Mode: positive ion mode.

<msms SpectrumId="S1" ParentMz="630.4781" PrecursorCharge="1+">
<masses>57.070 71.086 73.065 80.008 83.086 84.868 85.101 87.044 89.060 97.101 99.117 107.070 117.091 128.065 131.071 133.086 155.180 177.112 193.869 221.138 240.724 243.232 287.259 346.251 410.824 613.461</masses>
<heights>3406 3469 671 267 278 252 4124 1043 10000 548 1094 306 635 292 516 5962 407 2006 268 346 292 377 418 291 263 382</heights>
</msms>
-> Tentatively CCCCCCCCCCCOCCOCCOCCOCCOCCOCCOCCOCCOCCOCCO or a related isomer (C31H64O11, [M+NH4]+). Likely class: Organooxygen compounds. It comes off at 322 s.
Candidates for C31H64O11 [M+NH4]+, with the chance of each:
CCCCCCCCCCCOCCOCCOCCOCCOCCOCCOCCOCCOCCOCCO: 0.61
other: 0.39
Fragment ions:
57.070: C4H9+
71.086: C5H11+
73.065: C4H9O+
85.101: C6H13+
87.044: C4H7O2+
89.060: C4H9O2+
97.101: C7H13+
99.117: C7H15+
117.091: C6H13O2+
131.071: C6H11O3+
133.086: C6H13O3+
155.180: C11H23+
177.112: C8H17O4+

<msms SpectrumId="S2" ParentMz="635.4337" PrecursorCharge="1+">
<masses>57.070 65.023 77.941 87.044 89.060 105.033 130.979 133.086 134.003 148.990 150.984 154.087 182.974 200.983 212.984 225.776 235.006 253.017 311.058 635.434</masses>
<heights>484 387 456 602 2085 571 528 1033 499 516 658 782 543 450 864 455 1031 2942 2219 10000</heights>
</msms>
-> Tentatively CCCCCCCCCCCOCCOCCOCCOCCOCCOCCOCCOCCOCCOCCO or a related isomer (C31H64O11, [M+Na]+). Likely class: Organooxygen compounds. This ion alone may not settle the call. It comes off at 323 s.
Fragment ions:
57.070: C4H9+
65.023: CH5O3+
87.044: C4H7O2+
89.060: C4H9O2+
105.033: C7H5O+
133.086: C6H13O3+
150.984: CH4NaO7+
182.974: CH4NaO9+
253.017: C5H10NaO10+
311.058: C8H16NaO11+
635.434: precursor

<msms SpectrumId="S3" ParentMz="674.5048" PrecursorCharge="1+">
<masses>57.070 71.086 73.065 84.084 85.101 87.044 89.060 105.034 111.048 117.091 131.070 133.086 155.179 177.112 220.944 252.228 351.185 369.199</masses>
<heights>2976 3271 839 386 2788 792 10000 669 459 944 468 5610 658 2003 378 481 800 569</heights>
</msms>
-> Tentatively CCCCCCCCCCCOCCOCCOCCOCCOCCOCCOCCOCCOCCOCCOCCO or a related isomer (C33H68O12, [M+NH4]+). Likely class: Organooxygen compounds. It comes off at 323 s.
Candidates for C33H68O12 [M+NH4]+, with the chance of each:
CCCCCCCCCCCOCCOCCOCCOCCOCCOCCOCCOCCOCCOCCOCCO: 0.65
other: 0.35
Fragment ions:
57.070: C4H9+
71.086: C5H11+
73.065: C4H9O+
85.101: C6H13+
87.044: C4H7O2+
89.060: C4H9O2+
105.034: C7H5O+
117.091: C6H13O2+
131.070: C6H11O3+
133.086: C6H13O3+
155.179: C11H23+
177.112: C8H17O4+

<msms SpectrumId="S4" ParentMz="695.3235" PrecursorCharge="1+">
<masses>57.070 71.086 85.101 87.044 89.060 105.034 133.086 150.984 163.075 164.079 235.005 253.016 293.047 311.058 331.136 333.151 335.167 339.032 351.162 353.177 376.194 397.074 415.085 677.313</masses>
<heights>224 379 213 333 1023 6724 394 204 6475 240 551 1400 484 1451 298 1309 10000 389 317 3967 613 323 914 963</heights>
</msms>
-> By mass alone: 89.060 C4H9O2+. Formula candidates: C30H51N2O16+ (96% of fragment height). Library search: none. It comes off at 325 s.

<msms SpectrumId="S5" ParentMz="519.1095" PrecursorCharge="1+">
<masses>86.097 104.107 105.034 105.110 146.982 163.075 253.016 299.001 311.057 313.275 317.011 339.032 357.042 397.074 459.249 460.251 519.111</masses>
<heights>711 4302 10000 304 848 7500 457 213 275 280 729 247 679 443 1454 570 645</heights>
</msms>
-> By mass alone: 104.107 C5H14NO+, 86.097 C5H12N+. Possible markers: 104.107 (choline). No confident formula. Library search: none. It comes off at 325 s.

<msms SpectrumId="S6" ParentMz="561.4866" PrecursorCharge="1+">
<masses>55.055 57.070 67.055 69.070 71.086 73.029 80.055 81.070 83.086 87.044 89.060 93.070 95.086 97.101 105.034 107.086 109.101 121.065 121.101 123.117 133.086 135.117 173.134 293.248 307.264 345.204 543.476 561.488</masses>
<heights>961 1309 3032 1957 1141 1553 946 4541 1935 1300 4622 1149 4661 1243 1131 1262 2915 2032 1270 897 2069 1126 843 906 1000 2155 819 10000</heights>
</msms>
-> Tentative composition C36H65O4+. It comes off at 326 s.
Fragment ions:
55.055: C4H7+
57.070: C4H9+
67.055: C5H7+
69.070: C5H9+
71.086: C5H11+
73.029: C3H5O2+
81.070: C6H9+
83.086: C6H11+
87.044: C4H7O2+
93.070: C7H9+
95.086: C7H11+
97.101: C7H13+
105.034: C7H5O+
107.086: C8H11+
109.101: C8H13+
121.065: C8H9O+
121.101: C9H13+
123.117: C9H15+
135.117: C10H15+
293.248: C19H33O2+
307.264: C20H35O2+
543.476: C36H63O3+ (H2O lost)
561.488: precursor

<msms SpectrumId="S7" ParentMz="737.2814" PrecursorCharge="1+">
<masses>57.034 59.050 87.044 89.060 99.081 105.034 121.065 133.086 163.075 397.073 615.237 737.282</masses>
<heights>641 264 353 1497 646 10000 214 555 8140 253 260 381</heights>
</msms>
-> By mass alone: 133.086 C6H13O3+, 99.081 C6H11O+, 89.060 C4H9O2+, 57.034 C3H5O+. Formula candidates: C27H49N2O21+ (95% of fragment height). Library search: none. It comes off at 326 s.

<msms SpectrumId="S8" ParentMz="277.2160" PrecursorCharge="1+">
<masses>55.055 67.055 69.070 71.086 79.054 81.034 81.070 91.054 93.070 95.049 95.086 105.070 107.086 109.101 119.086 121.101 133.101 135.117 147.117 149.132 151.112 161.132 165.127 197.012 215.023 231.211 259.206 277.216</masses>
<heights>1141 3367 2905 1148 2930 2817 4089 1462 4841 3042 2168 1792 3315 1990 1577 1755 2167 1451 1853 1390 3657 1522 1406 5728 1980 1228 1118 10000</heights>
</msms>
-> Composition C18H29O2+; not identified further. It comes off at 328 s.
Fragment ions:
55.055: C4H7+
67.055: C5H7+
69.070: C5H9+
71.086: C5H11+
79.054: C6H7+
81.034: C5H5O+
81.070: C6H9+
91.054: C7H7+
93.070: C7H9+
95.049: C6H7O+
95.086: C7H11+
105.070: C8H9+
107.086: C8H11+
109.101: C8H13+
119.086: C9H11+
121.101: C9H13+
133.101: C10H13+
135.117: C10H15+
147.117: C11H15+
149.132: C11H17+
151.112: C10H15O+
161.132: C12H17+
165.127: C11H17O+
231.211: C17H27+ (CH2O2 lost)
259.206: C18H27O+ (H2O lost)
277.216: precursor

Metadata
Sample origin: Homo sapiens
Instrument: Q Exactive
Material: saliva swab
Clinical group: Staphylococcus aureus device infection
Treatment: bacteriophage therapy with antibiotics
Time: day 17
Method: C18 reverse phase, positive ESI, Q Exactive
Extract: methanol-water (4:1)
Title: Bacteriophage
Repository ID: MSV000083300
